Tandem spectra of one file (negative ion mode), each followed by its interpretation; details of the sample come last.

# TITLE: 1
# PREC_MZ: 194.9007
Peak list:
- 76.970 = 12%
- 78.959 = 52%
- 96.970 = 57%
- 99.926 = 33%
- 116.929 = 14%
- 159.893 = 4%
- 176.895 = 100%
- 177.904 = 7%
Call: Reads as inorganic or metal-containing ion. Estimated probability 0.80. The spectrum may be mixed. RT 758 s. Energy setting: 77.

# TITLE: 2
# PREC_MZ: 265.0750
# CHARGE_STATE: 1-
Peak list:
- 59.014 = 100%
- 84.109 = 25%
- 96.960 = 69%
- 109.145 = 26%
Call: Best ion formula, uncertain: C10H17O6S-. Estimated probability 0.54. RT 758 s. Energy setting: 77.
Peak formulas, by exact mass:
- m/z 59.014 C2H3O2-
- m/z 96.960 HO4S-

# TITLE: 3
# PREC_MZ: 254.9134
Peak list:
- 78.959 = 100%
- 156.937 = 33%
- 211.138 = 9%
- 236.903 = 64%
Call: Reads as inorganic or metal-containing ion. Estimated probability 0.80. The spectrum may be mixed. RT 759 s. Energy setting: 77.

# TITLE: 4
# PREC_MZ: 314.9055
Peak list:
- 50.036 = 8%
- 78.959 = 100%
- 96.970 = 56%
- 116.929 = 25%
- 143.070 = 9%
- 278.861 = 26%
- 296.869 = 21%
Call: Reads as inorganic or metal-containing ion. Estimated probability 0.80. RT 759 s. Energy setting: 77.

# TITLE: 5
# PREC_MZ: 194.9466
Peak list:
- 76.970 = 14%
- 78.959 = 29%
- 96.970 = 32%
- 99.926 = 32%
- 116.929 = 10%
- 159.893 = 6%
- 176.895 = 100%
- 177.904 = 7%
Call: Reads as inorganic or metal-containing ion. Estimated probability 0.80. The spectrum may be mixed. RT 759 s. Energy setting: 77.

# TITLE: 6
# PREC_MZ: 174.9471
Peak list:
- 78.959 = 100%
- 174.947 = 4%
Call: Best ion formula, uncertain: CH4O6PS-. A better scan would help confirm this. Estimated probability 0.70. RT 759 s. Energy setting: 77.
Peak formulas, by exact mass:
- m/z 78.959 O3P- (loss of CH4O3S)
- m/z 174.947 precursor

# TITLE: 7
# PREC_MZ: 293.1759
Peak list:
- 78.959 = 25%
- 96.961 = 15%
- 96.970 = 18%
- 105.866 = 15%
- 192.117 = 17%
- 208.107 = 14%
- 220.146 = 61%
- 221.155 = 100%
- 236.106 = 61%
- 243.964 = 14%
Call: Ion C17H25O4-, likely [M-H]- of C17H26O4; structure open. A better scan would help confirm this. Estimated probability 0.91. RT 759 s. Energy setting: 77.
Possible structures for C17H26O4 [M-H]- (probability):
- 0.27 CC(C)(C)C1=CC(O)(CCC(=O)O)C=C(C(C)(C)C)C1=O
- 0.04 (3,5-ditert-butyl-4-hydroxyphenyl) 3-hydroxypropanoate, CC(C)(C)c1cc(OC(=O)CCO)cc(C(C)(C)C)c1O
- 0.04 ethyl 2,5-ditert-butyl-3,4-dihydroxybenzoate, CCOC(=O)c1cc(C(C)(C)C)c(O)c(O)c1C(C)(C)C
- 0.65 other
Peak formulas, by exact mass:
- m/z 220.146 C14H20O2-•
- m/z 221.155 C14H21O2- (loss of C3H4O2)
- m/z 236.106 C13H16O4-•

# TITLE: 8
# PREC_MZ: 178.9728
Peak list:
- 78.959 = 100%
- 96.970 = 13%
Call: Best ion formula, uncertain: C2H5NaO6P-. Another ion of the same compound would help confirm this. Estimated probability 0.69. The spectrum may be mixed. RT 760 s. Energy setting: 77.
Peak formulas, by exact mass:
- m/z 78.959 O3P-
- m/z 96.970 H2O4P- (loss of C2H3NaO2)

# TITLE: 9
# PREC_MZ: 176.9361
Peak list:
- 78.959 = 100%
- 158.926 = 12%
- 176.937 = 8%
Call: Mass differences fit H2O to 158.926, H3PO4 to 78.959. RT 760 s. Energy setting: 77.

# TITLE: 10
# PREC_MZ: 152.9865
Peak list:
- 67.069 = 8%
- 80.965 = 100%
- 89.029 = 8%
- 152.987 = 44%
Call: Ion C3H5O5S-, likely [M-H]- of C3H6O5S; structure open. Estimated probability 0.89. RT 760 s. Energy setting: 77.
Possible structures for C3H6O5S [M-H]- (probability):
- 0.14 2-oxopropyl hydrogen sulfate, CC(=O)COS(=O)(=O)O
- 0.05 3-Sulfopropanoic acid, O=C(O)CCS(=O)(=O)O
- 0.04 3-hydroxy-1-oxopropane-1-sulfonic acid, O=C(CCO)S(=O)(=O)O
- 0.77 other
Peak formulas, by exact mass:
- m/z 80.965 HO3S- (loss of C3H4O2)
- m/z 152.987 precursor

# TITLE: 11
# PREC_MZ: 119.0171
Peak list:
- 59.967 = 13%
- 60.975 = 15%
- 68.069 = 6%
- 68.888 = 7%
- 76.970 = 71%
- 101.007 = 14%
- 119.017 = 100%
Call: Best ion formula, uncertain: C4H7O2S-. Likely class: Sulfonyls. Estimated probability 0.51. RT 760 s. Energy setting: 77.
Peak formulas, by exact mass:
- m/z 60.975 CHOS- (loss of C3H6O)
- m/z 76.970 CHO2S- (loss of C3H6)
- m/z 101.007 C4H5OS- (loss of H2O)
- m/z 119.017 precursor

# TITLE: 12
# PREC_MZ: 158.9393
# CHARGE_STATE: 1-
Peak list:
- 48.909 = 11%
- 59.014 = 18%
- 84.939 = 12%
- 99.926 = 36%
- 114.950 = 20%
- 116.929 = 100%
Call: Reads as inorganic or metal-containing ion. Estimated probability 0.80. RT 760 s. Energy setting: 77.

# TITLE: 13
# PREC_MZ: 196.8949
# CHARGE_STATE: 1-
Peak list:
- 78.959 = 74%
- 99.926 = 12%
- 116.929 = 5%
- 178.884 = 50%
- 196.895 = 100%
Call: Reads as inorganic or metal-containing ion. Estimated probability 0.80. RT 761 s. Energy setting: 77.

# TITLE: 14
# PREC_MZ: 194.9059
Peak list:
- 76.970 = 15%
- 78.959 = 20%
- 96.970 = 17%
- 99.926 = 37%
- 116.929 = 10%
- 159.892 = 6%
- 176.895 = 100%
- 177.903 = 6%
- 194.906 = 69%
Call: Reads as inorganic or metal-containing ion. Estimated probability 0.80. RT 761 s. Energy setting: 77.

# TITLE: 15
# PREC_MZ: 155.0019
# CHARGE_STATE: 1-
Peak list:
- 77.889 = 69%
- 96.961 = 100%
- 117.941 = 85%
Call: Best ion formula, uncertain: C3H7O5S-. A better scan would help confirm this. RT 761 s. Energy setting: 77.

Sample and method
Species: Escherichia coli
Acquired on: Thermo Orbitrap Exploris 240
Run details: time: 0 h; material: bacterial cell pellet; strain: clinical isolate; dose: 4x MIC
Title: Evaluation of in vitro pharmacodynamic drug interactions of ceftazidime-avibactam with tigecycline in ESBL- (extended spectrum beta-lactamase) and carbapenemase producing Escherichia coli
